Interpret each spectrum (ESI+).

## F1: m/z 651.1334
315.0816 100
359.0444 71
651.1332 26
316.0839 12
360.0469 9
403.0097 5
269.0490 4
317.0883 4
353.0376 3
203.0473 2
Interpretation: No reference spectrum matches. Ranked ion formulas (unconfirmed): C30H28NaO15+ 0.13. Observed at 0.3 min.

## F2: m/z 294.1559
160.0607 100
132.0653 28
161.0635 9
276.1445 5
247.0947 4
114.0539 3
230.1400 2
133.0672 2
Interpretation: Ion C12H24NO7+, likely [M+H]+ of C12H23NO7; structure open. Confidence 0.77. Observed at 0.4 min.
Fragment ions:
132.0653 C5H10NO3+
160.0607 C6H10NO4+
276.1445 C12H22NO6+ (H2O lost)

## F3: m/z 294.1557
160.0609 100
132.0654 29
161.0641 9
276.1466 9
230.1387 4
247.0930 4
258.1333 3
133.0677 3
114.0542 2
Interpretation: Ion C12H24NO7+, likely [M+H]+ of C12H23NO7; structure open. Confidence 0.77. Observed at 0.4 min.
Fragment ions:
132.0654 C5H10NO3+
160.0609 C6H10NO4+

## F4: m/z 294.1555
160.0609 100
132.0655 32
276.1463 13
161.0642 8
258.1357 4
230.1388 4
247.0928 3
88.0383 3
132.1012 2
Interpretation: Ion C12H24NO7+, likely [M+H]+ of C12H23NO7; structure open. Class: Carboxylic acids and derivatives. Confidence 0.77. Observed at 0.4 min.
Fragment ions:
132.0655 C5H10NO3+
160.0609 C6H10NO4+

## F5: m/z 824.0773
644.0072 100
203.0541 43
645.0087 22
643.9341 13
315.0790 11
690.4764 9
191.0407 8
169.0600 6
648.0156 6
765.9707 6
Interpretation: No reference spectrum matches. Formula: undetermined. Losses from the precursor: C6H12O6 to 644.0072. Fragments with one fitting formula: 169.0600 C7H9N2O3+. Observed at 0.5 min.

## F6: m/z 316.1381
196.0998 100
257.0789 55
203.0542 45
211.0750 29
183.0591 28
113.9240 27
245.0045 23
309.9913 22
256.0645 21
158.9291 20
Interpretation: Tentative composition C12H23NNaO7+. A better scan would help confirm this. Observed at 0.6 min.

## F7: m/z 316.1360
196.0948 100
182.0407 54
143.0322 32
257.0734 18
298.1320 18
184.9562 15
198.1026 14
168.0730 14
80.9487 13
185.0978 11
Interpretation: Tentative composition C12H23NNaO7+. A better scan would help confirm this. Observed at 0.6 min.

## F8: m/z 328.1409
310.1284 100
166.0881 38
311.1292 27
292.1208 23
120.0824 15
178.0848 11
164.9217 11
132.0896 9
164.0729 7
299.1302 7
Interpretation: Tentative composition C15H22NO7+. Observed at 0.6 min.

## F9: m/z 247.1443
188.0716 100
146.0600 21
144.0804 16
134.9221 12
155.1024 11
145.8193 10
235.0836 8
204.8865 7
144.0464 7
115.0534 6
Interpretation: The ion is C14H19N2O2+. A better scan would help confirm this. Confidence 0.97. Observed at 1.9 min.
Fragment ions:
115.0534 C9H7+
144.0804 C10H10N+
146.0600 C9H8NO+
188.0716 C11H10NO2+ (C3H9N lost)

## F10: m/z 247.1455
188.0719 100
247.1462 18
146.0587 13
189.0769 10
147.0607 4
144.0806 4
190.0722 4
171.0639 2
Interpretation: The ion is C14H19N2O2+. A better scan would help confirm this. Observed at 2.0 min.

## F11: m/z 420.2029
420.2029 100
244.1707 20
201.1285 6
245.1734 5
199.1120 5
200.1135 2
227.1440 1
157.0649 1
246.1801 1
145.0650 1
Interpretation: Tentatively O=C(O)C1OC(Oc2ccc3c(c2)C24CCCCC2C(C3)NCC4)C(O)C(O)C1O or a related isomer (C22H29NO7, [M+H]+). Class: Morphinans. Confidence 0.67. Observed at 2.1 min.
Fragment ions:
157.0649 C11H9O+
199.1120 C14H15O+
227.1440 C16H19O+
244.1707 C16H22NO+
420.2029 C22H30NO7+ (precursor)
Structure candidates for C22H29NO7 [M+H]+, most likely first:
O=C(O)C1OC(Oc2ccc3c(c2)C24CCCCC2C(C3)NCC4)C(O)C(O)C1O (67%)
O=C(O)C1OC(Oc2ccc3c(c2)C24CCNC(CC2)CC4CC3)C(O)C(O)C1O (4%)
not listed (29%)

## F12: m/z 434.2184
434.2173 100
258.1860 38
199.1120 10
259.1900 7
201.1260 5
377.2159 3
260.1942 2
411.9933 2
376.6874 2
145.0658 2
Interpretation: Tentatively dextrorphan O-glucuronide, CN1CCC23CCCCC2C1Cc1ccc(OC2OC(C(=O)O)C(O)C(O)C2O)cc13 or a related isomer (C23H31NO7, [M+H]+). Confidence 0.65. Observed at 2.1 min.
Fragment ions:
199.1120 C14H15O+
201.1260 C14H17O+
258.1860 C17H24NO+
434.2173 C23H32NO7+ (precursor)
Structure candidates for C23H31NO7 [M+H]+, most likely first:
dextrorphan O-glucuronide, CN1CCC23CCCCC2C1Cc1ccc(OC2OC(C(=O)O)C(O)C(O)C2O)cc13 (65%)
C[N+]1(C2OC(C(=O)[O-])C(O)C(O)C2O)CCC23CCCCC2C1Cc1ccc(O)cc13 (in silico) (3%)
not listed (32%)

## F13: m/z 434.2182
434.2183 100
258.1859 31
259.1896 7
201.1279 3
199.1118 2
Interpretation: Tentatively dextrorphan O-glucuronide, CN1CCC23CCCCC2C1Cc1ccc(OC2OC(C(=O)O)C(O)C(O)C2O)cc13 or a related isomer (C23H31NO7, [M+H]+). Confidence 0.68. Observed at 2.2 min.
Fragment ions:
199.1118 C14H15O+
201.1279 C14H17O+
258.1859 C17H24NO+
434.2183 C23H32NO7+ (precursor)
Structure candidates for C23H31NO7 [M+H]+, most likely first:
dextrorphan O-glucuronide, CN1CCC23CCCCC2C1Cc1ccc(OC2OC(C(=O)O)C(O)C(O)C2O)cc13 (68%)
C[N+]1(C2OC(C(=O)[O-])C(O)C(O)C2O)CCC23CCCCC2C1Cc1ccc(O)cc13 (in silico) (3%)
not listed (29%)

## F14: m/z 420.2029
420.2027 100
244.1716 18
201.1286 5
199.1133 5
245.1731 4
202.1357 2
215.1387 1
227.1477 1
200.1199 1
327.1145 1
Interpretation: Tentative composition C22H30NO7+. A better scan would help confirm this. Observed at 2.2 min.

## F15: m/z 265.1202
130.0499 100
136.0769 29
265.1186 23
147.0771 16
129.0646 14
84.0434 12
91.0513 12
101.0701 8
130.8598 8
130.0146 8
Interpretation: Tentatively Phenylacetylglutamine, NC(=O)CCC(NC(=O)Cc1ccccc1)C(=O)O or a related isomer (C13H16N2O4, [M+H]+). A better scan would help confirm this. Confidence 0.53. Observed at 2.2 min.
Fragment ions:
84.0434 C4H6NO+
101.0701 C4H9N2O+
130.0499 C5H8NO3+
147.0771 C5H11N2O3+
265.1186 C13H17N2O4+ (precursor)
Structure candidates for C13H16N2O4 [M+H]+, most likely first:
Phenylacetylglutamine, NC(=O)CCC(NC(=O)Cc1ccccc1)C(=O)O (27%)
not listed (73%)

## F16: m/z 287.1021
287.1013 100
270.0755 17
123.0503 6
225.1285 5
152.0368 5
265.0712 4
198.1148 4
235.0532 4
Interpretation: The ion is C13H16N2NaO4+. Observed at 2.2 min.

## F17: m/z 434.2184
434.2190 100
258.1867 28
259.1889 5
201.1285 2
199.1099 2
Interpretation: Tentative composition C23H32NO7+. A better scan would help confirm this. Observed at 2.2 min.

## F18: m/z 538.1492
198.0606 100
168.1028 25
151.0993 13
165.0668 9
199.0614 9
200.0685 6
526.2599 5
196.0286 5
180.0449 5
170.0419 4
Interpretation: Tentative composition C23H28N3O10S+. Confidence 0.58. Observed at 2.2 min.
Fragment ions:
151.0993 C9H13NO+•
168.1028 C9H14NO2+
198.0606 C5H12NO7+
200.0685 C4H14N3O4S+

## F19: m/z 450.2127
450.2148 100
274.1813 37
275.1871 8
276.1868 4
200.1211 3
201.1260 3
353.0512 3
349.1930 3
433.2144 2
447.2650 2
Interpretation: Tentative composition C23H32NO8+. A better scan would help confirm this. Confidence 0.73. Observed at 2.2 min.
Fragment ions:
201.1260 C14H17O+
274.1813 C17H24NO2+
450.2148 C23H32NO8+ (precursor)
Structure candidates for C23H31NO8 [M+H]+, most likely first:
CN1CCC23CCCCC2C1C(O)c1ccc(OC2OC(C(=O)O)C(O)C(O)C2O)cc13 (8%)
COc1cc(C=C2CCCCC2N2CCC2)ccc1OC1OC(C(=O)O)C(O)C(O)C1O (3%)
not listed (89%)

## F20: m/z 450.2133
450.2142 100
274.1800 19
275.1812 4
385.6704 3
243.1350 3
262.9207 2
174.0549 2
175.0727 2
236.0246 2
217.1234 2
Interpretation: Tentative composition C23H32NO8+. Confidence 0.74. Observed at 2.3 min.
Fragment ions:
174.0549 C10H8NO2+
217.1234 C14H17O2+
274.1800 C17H24NO2+
450.2142 C23H32NO8+ (precursor)
Structure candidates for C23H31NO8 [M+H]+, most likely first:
CN1CCC23CCCCC2C1C(O)c1ccc(OC2OC(C(=O)O)C(O)C(O)C2O)cc13 (13%)
COc1cc(C=C2CCCCC2N2CCC2)ccc1OC1OC(C(=O)O)C(O)C(O)C1O (6%)
not listed (81%)

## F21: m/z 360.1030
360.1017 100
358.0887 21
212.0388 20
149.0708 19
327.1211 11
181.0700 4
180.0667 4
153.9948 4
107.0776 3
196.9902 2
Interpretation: The ion is C17H18N3O4S+. Confidence 0.97. Observed at 2.6 min.
Fragment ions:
149.0708 C8H9N2O+
153.9948 C6H4NO2S+
196.9902 C8H5O4S+
212.0388 C12H8N2S+•
327.1211 C17H17N3O4+•
360.1017 C17H18N3O4S+ (precursor)

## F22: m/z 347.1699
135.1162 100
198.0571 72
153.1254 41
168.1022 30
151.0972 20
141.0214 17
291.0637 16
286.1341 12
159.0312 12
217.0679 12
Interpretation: The ion is C16H27O8+. A better scan would help confirm this. Much of the strong signal is not assigned to this ion. Observed at 2.8 min.

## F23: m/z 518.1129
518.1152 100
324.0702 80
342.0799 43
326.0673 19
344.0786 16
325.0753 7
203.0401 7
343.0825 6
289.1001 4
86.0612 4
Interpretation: Ion C24H22ClFN3O7+, likely [M+H]+ of C24H21ClFN3O7; structure open. Confidence 0.84. Observed at 2.8 min.
Fragment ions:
324.0702 C18H12ClFN3+
342.0799 C18H14ClFN3O+
518.1152 C24H22ClFN3O7+ (precursor)
Structure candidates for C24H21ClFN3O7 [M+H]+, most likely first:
1-hydroxymidazolam beta-glucuronide, O=C(O)C1OC(OCc2ncc3n2-c2ccc(Cl)cc2C(c2ccccc2F)=NC3)C(O)C(O)C1O (42%)
O=C(O)C1OC(OCc2cnc3n2-c2ccc(Cl)cc2C(c2ccccc2F)=NC3)C(O)C(O)C1O (8%)
4-hydroxymidazolam beta-glucuronide, Cc1ncc2n1-c1ccc(Cl)cc1C(c1ccccc1F)=NC2OC1OC(C(=O)O)C(O)C(O)C1O (6%)
O=C([O-])C1OC([n+]2cc3n(c2CO)-c2ccc(Cl)cc2C(c2ccccc2F)=NC3)C(O)C(O)C1O (in silico) (5%)
not listed (39%)

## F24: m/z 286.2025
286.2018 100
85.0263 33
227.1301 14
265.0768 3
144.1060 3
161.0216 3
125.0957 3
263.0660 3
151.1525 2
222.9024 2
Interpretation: The ion is C15H28NO4+. A better scan would help confirm this. Observed at 2.9 min.

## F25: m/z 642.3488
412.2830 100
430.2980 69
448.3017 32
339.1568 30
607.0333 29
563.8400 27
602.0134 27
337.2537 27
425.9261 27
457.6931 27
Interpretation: Tentative composition C32H52NO12+. Observed at 2.9 min.

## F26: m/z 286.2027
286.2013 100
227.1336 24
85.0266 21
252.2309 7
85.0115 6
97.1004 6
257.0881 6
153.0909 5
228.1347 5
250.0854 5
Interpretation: Tentative composition C15H28NO4+. Observed at 2.9 min.

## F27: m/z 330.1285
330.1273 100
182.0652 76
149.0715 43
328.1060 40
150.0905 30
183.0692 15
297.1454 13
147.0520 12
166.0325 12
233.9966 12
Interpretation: Tentative composition C17H20N3O2S+. A better scan would help confirm this. Observed at 2.9 min.

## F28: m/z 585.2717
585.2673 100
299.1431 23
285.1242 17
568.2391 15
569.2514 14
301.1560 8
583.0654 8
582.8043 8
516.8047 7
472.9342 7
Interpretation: Tentative composition C33H37N4O6+. Class: Tetrapyrroles and derivatives. Confidence 0.84. Observed at 2.9 min.
Fragment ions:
285.1242 C16H17N2O3+
299.1431 C22H19O+
301.1560 C17H21N2O3+
569.2514 C33H35N3O6+•
585.2673 C33H37N4O6+ (precursor)
Structure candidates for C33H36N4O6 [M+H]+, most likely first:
C=CC1=C(C)C(=O)NC1=Cc1[nH]c(Cc2[nH]c(C=C3NC(=O)C(C)=C3C=C)c(C)c2CCC(=O)O)c(CCC(=O)O)c1C (10%)
C=Cc1c(Cc2[nH]c(C=c3[nH]c(O)c(CCC(=O)O)c3=C)c(C)c2C=C)[nH]c(C=c2[nH]c(O)c(CCC(=O)O)c2=C)c1C (4%)
C=Cc1c(O)[nH]c(=Cc2[nH]c(Cc3[nH]c(C=c4[nH]c(O)c(C=C)c4=C)c(C)c3CCC(=O)O)c(CCC(=O)O)c2C)c1=C (4%)
not listed (82%)

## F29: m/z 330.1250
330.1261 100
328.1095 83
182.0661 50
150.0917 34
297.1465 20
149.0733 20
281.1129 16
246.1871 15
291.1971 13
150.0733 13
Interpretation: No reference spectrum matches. Formula: undetermined. Fragments with one fitting formula: 150.0917 C9H12NO+. Observed at 2.9 min.

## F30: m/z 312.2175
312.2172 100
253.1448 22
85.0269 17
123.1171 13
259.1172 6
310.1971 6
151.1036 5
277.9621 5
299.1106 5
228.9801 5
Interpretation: Tentative composition C17H30NO4+. Observed at 3.0 min.

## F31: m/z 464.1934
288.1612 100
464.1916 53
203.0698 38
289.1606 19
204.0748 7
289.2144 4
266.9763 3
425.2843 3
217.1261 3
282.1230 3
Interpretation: The ion is C23H30NO9+. A better scan would help confirm this. Observed at 3.0 min.

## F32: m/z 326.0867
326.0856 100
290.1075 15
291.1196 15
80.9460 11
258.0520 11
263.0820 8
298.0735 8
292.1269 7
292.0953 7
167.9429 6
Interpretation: [M+H]+ of C18H13ClFN3: Midazolam, Cc1ncc2n1-c1ccc(Cl)cc1C(c1ccccc1F)=NC2, or an isomer much like it. Observed at 3.1 min.

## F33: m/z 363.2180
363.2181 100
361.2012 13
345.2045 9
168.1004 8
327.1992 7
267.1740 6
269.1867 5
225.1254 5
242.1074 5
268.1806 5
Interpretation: The ion is C21H31O5+. Observed at 3.1 min.

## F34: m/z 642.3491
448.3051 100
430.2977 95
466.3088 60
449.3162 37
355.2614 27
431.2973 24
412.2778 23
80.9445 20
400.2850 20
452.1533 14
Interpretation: Tentative composition C32H52NO12+. Confidence 0.56. Observed at 3.2 min.
Fragment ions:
355.2614 C24H35O2+
400.2850 C25H38NO3+
412.2778 C30H36O+•
431.2973 C23H43O7+
448.3051 C26H42NO5+
466.3088 C30H42O4+•
Structure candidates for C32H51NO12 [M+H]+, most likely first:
CC(CCC(=O)NCC(=O)O)C1CCC2C3C(O)CC4CC(OC5OC(C(=O)O)C(O)C(O)C5O)CCC4(C)C3CC(O)C12C (32%)
not listed (68%)

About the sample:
Species: Homo sapiens
MS platform: maXis
Preparation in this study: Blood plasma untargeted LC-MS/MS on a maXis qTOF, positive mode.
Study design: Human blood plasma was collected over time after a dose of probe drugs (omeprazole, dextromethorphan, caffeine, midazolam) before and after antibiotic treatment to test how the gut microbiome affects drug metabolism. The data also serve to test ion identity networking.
Run details: material: blood plasma; time: 300 min after dosing; clinical group: before antibiotics; method: LC-MS/MS positive mode maXis; treatment: probe drugs (omeprazole, dextromethorphan, caffeine, midazolam)
Title: INN - Drug Metabolism Blood
Accession: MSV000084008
